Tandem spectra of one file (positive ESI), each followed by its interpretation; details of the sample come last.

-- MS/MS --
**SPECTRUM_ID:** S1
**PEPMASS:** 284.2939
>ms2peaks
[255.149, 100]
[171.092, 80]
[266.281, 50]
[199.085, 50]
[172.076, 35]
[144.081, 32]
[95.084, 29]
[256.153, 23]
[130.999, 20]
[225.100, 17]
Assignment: Ion formula probably C18H38NO+. This scan alone may not settle the call. Some main peaks are unassigned, so the spectrum may be mixed. Elutes at 9.8 min.

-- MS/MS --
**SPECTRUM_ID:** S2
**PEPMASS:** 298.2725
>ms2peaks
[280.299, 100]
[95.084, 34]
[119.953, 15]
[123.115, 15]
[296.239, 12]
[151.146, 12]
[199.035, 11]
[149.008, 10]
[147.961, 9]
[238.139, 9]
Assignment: Ion formula probably C18H36NO2+. Some main peaks are unassigned, so the spectrum may be mixed. Elutes at 10.3 min.

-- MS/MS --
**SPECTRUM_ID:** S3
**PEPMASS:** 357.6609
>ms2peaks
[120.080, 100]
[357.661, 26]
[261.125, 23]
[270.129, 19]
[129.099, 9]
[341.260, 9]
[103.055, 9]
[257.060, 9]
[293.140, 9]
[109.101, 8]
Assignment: By mass alone: 109.101 C8H13+. No confident formula. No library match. Elutes at 9.0 min.

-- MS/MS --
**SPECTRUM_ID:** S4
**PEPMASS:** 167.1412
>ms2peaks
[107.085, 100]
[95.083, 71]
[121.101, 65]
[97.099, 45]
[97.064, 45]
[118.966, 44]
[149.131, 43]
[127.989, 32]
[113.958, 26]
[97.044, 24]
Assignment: The ion is C11H19O+. Some main peaks are unassigned, so the spectrum may be mixed. Elutes at 9.6 min.

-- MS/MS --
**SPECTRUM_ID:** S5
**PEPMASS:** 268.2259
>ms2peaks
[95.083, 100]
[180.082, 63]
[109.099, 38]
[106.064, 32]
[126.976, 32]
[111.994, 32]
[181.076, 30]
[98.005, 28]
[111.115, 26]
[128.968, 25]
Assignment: Ion formula probably C16H30NO2+. Some main peaks are unassigned, so the spectrum may be mixed. Elutes at 11.5 min.

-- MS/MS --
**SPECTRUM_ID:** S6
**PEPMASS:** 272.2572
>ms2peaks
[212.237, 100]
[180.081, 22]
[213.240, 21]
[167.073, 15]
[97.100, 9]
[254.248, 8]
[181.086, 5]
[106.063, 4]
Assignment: Ion formula probably C16H34NO2+. This ion alone may not settle the call. Estimated probability 0.81. Elutes at 10.4 min.
Peak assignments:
- 254.248: C16H32NO+ (H2O lost)
- 212.237: C14H30N+ (C2H4O2 lost)
- 97.100: C7H13+ (C9H21NO2 lost)

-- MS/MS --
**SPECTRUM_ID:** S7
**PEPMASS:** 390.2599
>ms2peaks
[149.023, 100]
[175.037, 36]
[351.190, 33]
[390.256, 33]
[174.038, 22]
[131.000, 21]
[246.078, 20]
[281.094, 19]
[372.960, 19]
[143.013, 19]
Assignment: Ion formula probably C21H37NNaO4+. This ion alone may not settle the call. Some main peaks are unassigned, so the spectrum may be mixed. Elutes at 10.6 min.

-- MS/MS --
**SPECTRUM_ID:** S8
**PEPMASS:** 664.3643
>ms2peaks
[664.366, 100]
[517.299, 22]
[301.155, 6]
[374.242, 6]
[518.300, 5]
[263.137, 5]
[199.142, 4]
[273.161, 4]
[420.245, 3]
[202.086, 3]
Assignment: Ion formula probably C34H51N5NaO7+. Class: Peptidomimetics. Estimated probability 0.56. Elutes at 9.0 min.
Ranked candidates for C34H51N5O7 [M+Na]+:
- Chrysogeamide F, CCCCC(C)C1CC(=O)NCC(=O)N2CCCC2C(=O)NC(CC(C)C)C(=O)NC(C)C(=O)NC(Cc2ccccc2)C(=O)O1: 0.19
- something else: 0.81
Peak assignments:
- 664.366: precursor
- 202.086: C12H12NO2+

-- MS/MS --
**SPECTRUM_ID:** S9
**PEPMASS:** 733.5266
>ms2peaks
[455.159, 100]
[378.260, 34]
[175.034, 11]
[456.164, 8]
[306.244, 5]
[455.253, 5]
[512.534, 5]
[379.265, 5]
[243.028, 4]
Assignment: The ion is C40H74N2NaO8+. This ion alone may not settle the call. Some main peaks are unassigned, so the spectrum may be mixed. Elutes at 10.6 min.

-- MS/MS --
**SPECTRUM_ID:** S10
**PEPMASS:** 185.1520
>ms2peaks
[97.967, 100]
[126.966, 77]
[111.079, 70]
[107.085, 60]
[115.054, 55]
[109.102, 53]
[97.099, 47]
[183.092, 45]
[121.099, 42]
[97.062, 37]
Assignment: Ion formula probably C11H21O2+. Some main peaks are unassigned, so the spectrum may be mixed. Elutes at 9.6 min.

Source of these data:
Species: Photorhabdus or Xenorhabdus
MS platform: impact
Preparation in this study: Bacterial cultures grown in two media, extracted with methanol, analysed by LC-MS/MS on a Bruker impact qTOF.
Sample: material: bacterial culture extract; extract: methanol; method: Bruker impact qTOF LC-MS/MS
Study: PhotoXeno Thai screen
Repository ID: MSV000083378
